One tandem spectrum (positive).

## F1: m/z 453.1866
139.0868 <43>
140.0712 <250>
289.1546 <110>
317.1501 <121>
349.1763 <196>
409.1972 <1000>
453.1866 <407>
Neutral losses: CO2 to 409.1972. Candidate ion formulas, none certain: C21H29N2O9+ (74% of fragment height). Top candidate: [M+H]+ of C21H28N2O9. Assuming C21H29N2O9+: fragments: 409.1972 C20H29N2O7+, 349.1763 C18H25N2O5+, 317.1501 C17H21N2O4+, 289.1546 C16H21N2O3+, 140.0712 C7H10NO2+, 139.0868 C7H11N2O+. It comes off at 51 s.

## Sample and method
Organism or sample type: Carissa bispinosa
MS platform: Q Exactive
Preparation in this study: Leaves extracted with 100% ethyl acetate, C18 solid phase extraction, reverse phase C18 LC-MS on Q Exactive, positive electrospray ionization.
Sample metadata: extract: ethyl acetate (100%); method: Q Exactive, reverse phase C18, ESI positive; material: leaves
Project: sdiv ecometabolomics toydataset
Repository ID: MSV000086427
